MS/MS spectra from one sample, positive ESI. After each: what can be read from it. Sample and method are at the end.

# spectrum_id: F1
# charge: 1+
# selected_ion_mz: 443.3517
55.055[43] (C4H7+)
69.070[78] (C5H9+)
71.086[82] (C5H11+)
81.070[47] (C6H9+)
83.085[76] (C6H11+)
93.070[65] (C7H9+)
95.086[61] (C7H11+)
97.101[109] (C7H13+)
109.101[47] (C8H13+)
135.080[49] (C9H11O+)
138.126[69]
157.100[46]
247.131[60]
275.164[142] (C17H23O3+)
295.787[51]
317.246[221] (C21H33O2+)
363.784[58]
443.353[1000] (C29H47O3+ (precursor))
$$$$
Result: Ion formula probably C29H47O3+. Estimated probability 0.83. Observed at 466 s.
Possible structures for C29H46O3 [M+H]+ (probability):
  CC(C)CCCC(C)C1CCC2C3C(=O)C=C4C(C)(C)OC(=O)CCC4(C)C3CCC12C (0.13)
  CC(=O)OC1CC2(C)C(=CC1=O)CCC1C2CCC2(C)C(C(C)CCCC(C)C)CCC12 (0.10)
  CC(=O)OC1C=C2CC(=O)C3C(CCC4(C)C(C(C)CCCC(C)C)CCC34)C2(C)CC1 (0.08)
  CC(C)CCCC(C)C1CCC2C3CCC4(O)CC5OC(=O)C=C5CC4(C)C3CCC12C (0.07)
  other (0.62)

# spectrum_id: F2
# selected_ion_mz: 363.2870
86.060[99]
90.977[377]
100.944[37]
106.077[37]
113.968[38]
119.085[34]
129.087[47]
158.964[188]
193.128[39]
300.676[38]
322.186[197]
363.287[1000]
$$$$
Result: Fragments with one fitting formula: 119.085 C9H11+, 86.060 C4H8NO+. Observed at 425 s.

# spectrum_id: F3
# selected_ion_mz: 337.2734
55.055[250] (C4H7+)
57.034[147] (C3H5O+)
64.978[955]
67.055[579] (C5H7+)
69.070[590] (C5H9+)
81.070[969] (C6H9+)
83.085[551] (C6H11+)
93.070[200] (C7H9+)
95.086[1000] (C7H11+)
97.101[304] (C7H13+)
107.086[293] (C8H11+)
109.101[480] (C8H13+)
121.101[257] (C9H13+)
123.117[288] (C9H15+)
135.117[216] (C10H15+)
147.117[186] (C11H15+)
263.238[188]
337.274[952] (C21H37O3+ (precursor))
$$$$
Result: Tentatively the lipid MG 18:2 (C21H38O4, [M+H-H2O]+). Estimated probability 0.68. Observed at 442 s.

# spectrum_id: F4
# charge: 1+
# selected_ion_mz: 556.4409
57.070[206] (C4H9+)
71.086[265] (C5H11+)
73.065[66] (C4H9O+)
85.101[162] (C6H13+)
87.044[56] (C4H7O2+)
89.060[1000] (C4H9O2+)
97.100[43] (C7H13+)
105.075[39]
108.929[43]
117.091[61] (C6H13O2+)
133.086[486] (C6H13O3+)
155.188[42]
177.112[136] (C8H17O4+)
$$$$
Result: [M+NH4]+ of C28H58O9; probably Octaethylene glycol monododecyl ether, CCCCCCCCCCCCOCCOCCOCCOCCOCCOCCOCCOCCO or a near isomer. Class: Organooxygen compounds. Estimated probability 0.74. Observed at 397 s.
Possible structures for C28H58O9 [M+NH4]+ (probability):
  Octaethylene glycol monododecyl ether, CCCCCCCCCCCCOCCOCCOCCOCCOCCOCCOCCOCCO (0.74)
  other (0.26)

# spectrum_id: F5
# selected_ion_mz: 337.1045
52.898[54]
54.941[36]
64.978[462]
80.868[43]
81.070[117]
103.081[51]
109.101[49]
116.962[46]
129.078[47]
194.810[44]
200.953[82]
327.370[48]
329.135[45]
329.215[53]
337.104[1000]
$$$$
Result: Ion formula probably C18H18NaO5+. A better scan would help confirm this. Observed at 445 s.

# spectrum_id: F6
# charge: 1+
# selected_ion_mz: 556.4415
57.070[261] (C4H9+)
71.086[226] (C5H11+)
73.065[68] (C4H9O+)
83.085[26]
85.101[193] (C6H13+)
87.044[65] (C4H7O2+)
89.060[1000] (C4H9O2+)
97.101[39]
99.117[35]
107.071[30]
111.117[35]
117.091[41] (C6H13O2+)
133.086[432] (C6H13O3+)
169.195[24]
177.112[132] (C8H17O4+)
257.249[50]
301.273[33]
539.413[29]
$$$$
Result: [M+NH4]+ of C28H58O9; probably Octaethylene glycol monododecyl ether, CCCCCCCCCCCCOCCOCCOCCOCCOCCOCCOCCOCCO or a near isomer. Class: Organooxygen compounds. Estimated probability 0.74. Observed at 425 s.
Possible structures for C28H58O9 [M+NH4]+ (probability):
  Octaethylene glycol monododecyl ether, CCCCCCCCCCCCOCCOCCOCCOCCOCCOCCOCCOCCO (0.74)
  other (0.26)

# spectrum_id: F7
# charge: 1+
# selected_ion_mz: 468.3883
51.041[27]
57.070[229] (C4H9+)
71.086[232] (C5H11+)
73.065[47] (C4H9O+)
83.086[36]
85.101[130] (C6H13+)
89.060[1000]
133.086[508]
177.112[171]
217.132[39]
257.247[67] (C16H33O2+)
264.930[34]
283.174[80] (C12H27O7+)
451.363[99] (C24H51O7+ loss of NH3)
$$$$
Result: Tentatively Hexaethylene glycol monododecyl ether, CCCCCCCCCCCCOCCOCCOCCOCCOCCOCCO or a related isomer (C24H50O7, [M+NH4]+). Estimated probability 0.56. Observed at 393 s.
Possible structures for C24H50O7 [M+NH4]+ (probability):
  Hexaethylene glycol monododecyl ether, CCCCCCCCCCCCOCCOCCOCCOCCOCCOCCO (0.56)
  other (0.44)

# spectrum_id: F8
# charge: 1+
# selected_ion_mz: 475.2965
57.070[175] (C4H9+)
68.102[43]
251.046[812] (C12H12O4P+)
277.122[70]
307.109[801] (C16H20O4P+)
360.026[57]
363.172[1000] (C20H28O4P+)
419.234[97] (C24H36O4P+ loss of C4H8)
423.980[70]
$$$$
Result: [M+H]+ of C28H43O4P; best candidate, uncertain: bis(2,4-ditert-butylphenyl) hydrogen phosphate, CC(C)(C)c1ccc(OP(=O)(O)Oc2ccc(C(C)(C)C)cc2C(C)(C)C)c(C(C)(C)C)c1. Estimated probability 0.58. Observed at 457 s.
Possible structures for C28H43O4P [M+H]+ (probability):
  bis(2,4-ditert-butylphenyl) hydrogen phosphate, CC(C)(C)c1ccc(OP(=O)(O)Oc2ccc(C(C)(C)C)cc2C(C)(C)C)c(C(C)(C)C)c1 (0.58)
  other (0.42)

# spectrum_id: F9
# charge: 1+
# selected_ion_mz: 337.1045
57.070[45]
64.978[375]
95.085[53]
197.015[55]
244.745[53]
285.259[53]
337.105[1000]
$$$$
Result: Ion formula probably C18H18NaO5+. A better scan would help confirm this. Observed at 422 s.

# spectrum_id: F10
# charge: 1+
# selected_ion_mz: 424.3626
57.070[235] (C4H9+)
71.086[253] (C5H11+)
73.065[28]
85.101[198] (C6H13+)
89.060[1000]
97.101[24]
99.117[28]
107.070[44] (C4H11O3+)
111.116[22]
117.091[22]
133.086[571]
151.097[41] (C6H15O4+)
177.112[89]
239.148[171] (C10H23O6+)
257.247[42]
350.328[23]
407.336[158] (C22H47O6+ loss of NH3)
$$$$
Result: Tentatively Laureth-5, CCCCCCCCCCCCOCCOCCOCCOCCOCCO or a related isomer (C22H46O6, [M+NH4]+). Class: Organooxygen compounds. Estimated probability 0.62. Observed at 430 s.
Possible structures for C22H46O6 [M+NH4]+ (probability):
  Laureth-5, CCCCCCCCCCCCOCCOCCOCCOCCOCCO (0.62)
  CCCCCC(C)CCCCCOCCOCCOCCOCCOCCO (0.07)
  CCCCCCCCC(C)CCOCCOCCOCCOCCOCCO (0.06)
  CCCCCCC(C)CCCCOCCOCCOCCOCCOCCO (0.03)
  other (0.22)

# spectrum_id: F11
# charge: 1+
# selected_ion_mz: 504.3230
57.070[241] (C4H9+)
73.912[45]
126.046[53]
193.875[58]
200.954[69]
243.253[57]
263.047[202] (C13H12O4P+)
289.881[64]
292.978[52]
319.109[402] (C17H20O4P+)
375.172[1000] (C21H28O4P+)
378.223[70]
431.235[339] (C25H36O4P+ loss of C4H11N)
487.294[222]
$$$$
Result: [M+NH4]+ of C29H43O4P; best candidate, uncertain: CC(C)(C)c1cc2c(c(C(C)(C)C)c1)OP(=O)(O)Oc1c(cc(C(C)(C)C)cc1C(C)(C)C)C2. Estimated probability 0.61. Observed at 438 s.
Possible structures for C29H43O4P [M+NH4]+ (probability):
  CC(C)(C)c1cc2c(c(C(C)(C)C)c1)OP(=O)(O)Oc1c(cc(C(C)(C)C)cc1C(C)(C)C)C2 (0.61)
  other (0.39)

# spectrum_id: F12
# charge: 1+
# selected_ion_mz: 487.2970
57.070[352] (C4H9+)
263.046[413] (C13H12O4P+)
319.109[542] (C17H20O4P+)
375.172[1000] (C21H28O4P+)
431.234[203] (C25H36O4P+ loss of C4H8)
$$$$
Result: [M+H]+ of C29H43O4P; best candidate, uncertain: CC(C)(C)c1cc2c(c(C(C)(C)C)c1)OP(=O)(O)Oc1c(cc(C(C)(C)C)cc1C(C)(C)C)C2. Class: Organic phosphoric acids and derivatives. Estimated probability 0.53. Observed at 441 s.
Possible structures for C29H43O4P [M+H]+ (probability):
  CC(C)(C)c1cc2c(c(C(C)(C)C)c1)OP(=O)(O)Oc1c(cc(C(C)(C)C)cc1C(C)(C)C)C2 (0.53)
  CC(C)(C)c1ccc2c(C(C)(C)C)c1Cc1c(C(C)(C)C)ccc(c1C(C)(C)C)OP(=O)(O)O2 (0.04)
  COP1(=O)Oc2c(cc(C(C)(C)C)cc2C(C)(C)C)-c2cc(C(C)(C)C)cc(C(C)(C)C)c2O1 (0.04)
  CC(C)(C)c1cc2c(c(C(C)(C)C)c1)Cc1c(cc(C(C)(C)C)cc1C(C)(C)C)OP(=O)(O)O2 (0.04)
  other (0.35)

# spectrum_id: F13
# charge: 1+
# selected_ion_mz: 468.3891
57.070[267] (C4H9+)
71.086[222] (C5H11+)
73.065[53] (C4H9O+)
85.101[158] (C6H13+)
87.044[32]
89.060[1000]
97.101[41] (C7H13+)
99.117[35]
107.070[35]
117.091[20]
133.086[434]
177.112[130]
239.147[20]
257.248[50] (C16H33O2+)
283.174[78] (C12H27O7+)
451.362[131] (C24H51O7+ loss of NH3)
$$$$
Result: Tentatively Hexaethylene glycol monododecyl ether, CCCCCCCCCCCCOCCOCCOCCOCCOCCOCCO or a related isomer (C24H50O7, [M+NH4]+). Class: Organooxygen compounds. Estimated probability 0.57. Observed at 428 s.
Possible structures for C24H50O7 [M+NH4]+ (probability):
  Hexaethylene glycol monododecyl ether, CCCCCCCCCCCCOCCOCCOCCOCCOCCOCCO (0.57)
  other (0.43)

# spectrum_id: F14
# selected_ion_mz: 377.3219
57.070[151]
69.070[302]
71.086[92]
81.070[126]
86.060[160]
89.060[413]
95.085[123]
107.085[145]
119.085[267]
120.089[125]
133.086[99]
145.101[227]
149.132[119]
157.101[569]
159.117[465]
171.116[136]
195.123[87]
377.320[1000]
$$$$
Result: Fragments with one fitting formula: 171.116 C13H15+, 159.117 C12H15+, 157.101 C12H13+, 149.132 C11H17+, 145.101 C11H13+, 133.086 C6H13O3+, 119.085 C9H11+, 107.085 C8H11+, 95.085 C7H11+, 89.060 C4H9O2+, 86.060 C4H8NO+, 81.070 C6H9+, 71.086 C5H11+, 69.070 C5H9+, 57.070 C4H9+. Observed at 456 s.

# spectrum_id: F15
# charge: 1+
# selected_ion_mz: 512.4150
57.070[299] (C4H9+)
69.070[30]
71.086[233] (C5H11+)
73.065[61] (C4H9O+)
85.101[182] (C6H13+)
87.044[29]
89.060[1000] (C4H9O2+)
97.101[36]
99.116[42] (C7H15+)
107.070[30]
111.117[45] (C8H15+)
117.091[53] (C6H13O2+)
133.086[501] (C6H13O3+)
177.112[133] (C8H17O4+)
256.262[22]
257.247[56] (C16H33O2+)
327.201[52] (C14H31O8+)
495.387[56] (C26H55O8+ loss of NH3)
$$$$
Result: Tentatively Dodecylheptaglycol, CCCCCCCCCCCCOCCOCCOCCOCCOCCOCCOCCO or a related isomer (C26H54O8, [M+NH4]+). Class: Organooxygen compounds. Estimated probability 0.53. Observed at 427 s.
Possible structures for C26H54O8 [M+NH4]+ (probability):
  Dodecylheptaglycol, CCCCCCCCCCCCOCCOCCOCCOCCOCCOCCOCCO (0.53)
  other (0.47)

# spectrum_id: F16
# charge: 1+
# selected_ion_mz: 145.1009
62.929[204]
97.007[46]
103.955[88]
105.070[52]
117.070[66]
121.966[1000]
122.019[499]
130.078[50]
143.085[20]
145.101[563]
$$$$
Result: The ion is C11H13+. A better scan would help confirm this. Some main peaks are unassigned, so the spectrum may be mixed. Observed at 395 s.

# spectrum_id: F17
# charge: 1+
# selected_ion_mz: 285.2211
93.070[77] (C7H9+)
95.085[160] (C7H11+)
109.101[96] (C8H13+)
119.085[65] (C9H11+)
135.117[64] (C10H15+)
145.101[88] (C11H13+)
155.085[79] (C12H11+)
159.117[62] (C12H15+)
169.101[132] (C13H13+)
183.117[62] (C14H15+)
189.127[89] (C13H17O+ loss of C7H12)
189.163[61] (C14H21+ loss of C6H8O)
197.132[64] (C15H17+ loss of C5H12O)
211.148[110] (C16H19+ loss of C4H10O)
225.163[79] (C17H21+ loss of C3H8O)
241.195[71] (C18H25+ loss of C2H4O)
267.210[421] (C20H27+ loss of H2O)
285.221[1000] (C20H29O+ (precursor))
$$$$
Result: Tentatively the lipid FA 20:5 (C20H30O2, [M+H-H2O]+). Estimated probability 0.51. Observed at 428 s.

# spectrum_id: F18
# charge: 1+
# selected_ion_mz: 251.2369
55.055[106] (C4H7+)
57.034[335] (C3H5O+)
57.070[256] (C4H9+)
67.055[534] (C5H7+)
69.070[250] (C5H9+)
71.086[248] (C5H11+)
79.054[91] (C6H7+)
81.070[660] (C6H9+)
83.086[177] (C6H11+)
95.085[1000] (C7H11+)
97.101[145] (C7H13+)
109.101[480] (C8H13+)
121.101[140] (C9H13+)
123.117[97] (C9H15+)
135.117[143] (C10H15+)
141.127[96] (C9H17O+)
169.159[892] (C11H21O+ loss of C6H10)
251.237[980] (C17H31O+ (precursor))
$$$$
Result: Ion C17H31O+, likely [M+H]+ of C17H30O; structure open. Class: Organooxygen compounds. Estimated probability 0.85. Observed at 414 s.
Possible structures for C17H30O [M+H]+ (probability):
  CCCCCCCCC(=O)C=CC1CCCCC1 (in silico) (0.11)
  other (0.89)

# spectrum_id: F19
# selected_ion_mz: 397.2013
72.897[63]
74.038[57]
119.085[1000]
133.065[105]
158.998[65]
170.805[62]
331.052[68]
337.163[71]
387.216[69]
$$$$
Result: Candidate ion formulas, none certain: C24H29O5+ (score 0.17, explains 43%). Fragments with one fitting formula: 119.085 C9H11+. Observed at 400 s.

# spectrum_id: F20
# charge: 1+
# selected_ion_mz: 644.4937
57.070[260] (C4H9+)
71.086[245] (C5H11+)
73.065[49] (C4H9O+)
85.101[168] (C6H13+)
87.044[93] (C4H7O2+)
89.060[1000] (C4H9O2+)
117.090[55] (C6H13O2+)
133.086[412] (C6H13O3+)
170.106[42]
177.112[120] (C8H17O4+)
191.910[43]
466.821[53]
615.957[52]
$$$$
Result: Tentatively CCCCCCCCCCCCOCCOCCOCCOCCOCCOCCOCCOCCOCCOCCO or a related isomer (C32H66O11, [M+NH4]+). Class: Organooxygen compounds. Estimated probability 0.53. Observed at 422 s.
Possible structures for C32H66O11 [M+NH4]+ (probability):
  CCCCCCCCCCCCOCCOCCOCCOCCOCCOCCOCCOCCOCCOCCO (0.53)
  other (0.47)

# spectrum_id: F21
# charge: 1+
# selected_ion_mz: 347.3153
52.993[46]
57.070[319] (C4H9+)
71.086[302] (C5H11+)
85.101[176] (C6H13+)
89.060[1000]
107.070[76] (C4H11O3+)
133.086[166]
135.929[43]
151.096[249] (C6H15O4+)
163.159[48]
164.108[46]
165.875[43]
$$$$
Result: Tentatively 2-[2-(2-tetradecoxyethoxy)ethoxy]ethanol, CCCCCCCCCCCCCCOCCOCCOCCO or a related isomer (C20H42O4, [M+H]+). Class: Organooxygen compounds. Estimated probability 0.52. Observed at 435 s.
Possible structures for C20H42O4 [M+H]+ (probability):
  2-[2-(2-tetradecoxyethoxy)ethoxy]ethanol, CCCCCCCCCCCCCCOCCOCCOCCO (0.41)
  other (0.59)

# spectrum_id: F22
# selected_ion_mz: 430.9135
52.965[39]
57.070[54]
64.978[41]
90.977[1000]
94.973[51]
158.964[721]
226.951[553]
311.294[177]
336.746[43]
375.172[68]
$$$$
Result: Likely salt cluster ion: C6H6O12Na7+. Estimated probability 0.84. Observed at 457 s.

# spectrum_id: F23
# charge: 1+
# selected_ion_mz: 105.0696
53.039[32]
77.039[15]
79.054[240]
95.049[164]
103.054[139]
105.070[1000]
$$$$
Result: The ion is C8H9+. Observed at 394 s.

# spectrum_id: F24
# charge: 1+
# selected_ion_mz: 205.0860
57.070[71] (C4H9+ (piece *CCCC))
72.937[41]
90.947[22]
113.964[450]
121.028[32]
131.974[269]
149.023[1000] (C8H5O3+ (piece *C(=O)c1ccccc1C(=O)O))
154.990[48]
$$$$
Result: Likely Monobutyl phthalate, CCCCOC(=O)c1ccccc1C(=O)O (C12H14O4, [M+H-H2O]+). Class: Benzene and substituted derivatives. Estimated probability 0.74. Observed at 407 s.
Possible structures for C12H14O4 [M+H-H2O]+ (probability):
  Monobutyl phthalate, CCCCOC(=O)c1ccccc1C(=O)O (0.74)
  other (0.26)

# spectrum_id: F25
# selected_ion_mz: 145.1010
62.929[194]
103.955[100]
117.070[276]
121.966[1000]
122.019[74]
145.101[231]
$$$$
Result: The ion is C11H13+. A better scan would help confirm this. Some main peaks are unassigned, so the spectrum may be mixed. Observed at 443 s.

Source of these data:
Source given for the study: environmental samples
MS platform: Q Exactive
Study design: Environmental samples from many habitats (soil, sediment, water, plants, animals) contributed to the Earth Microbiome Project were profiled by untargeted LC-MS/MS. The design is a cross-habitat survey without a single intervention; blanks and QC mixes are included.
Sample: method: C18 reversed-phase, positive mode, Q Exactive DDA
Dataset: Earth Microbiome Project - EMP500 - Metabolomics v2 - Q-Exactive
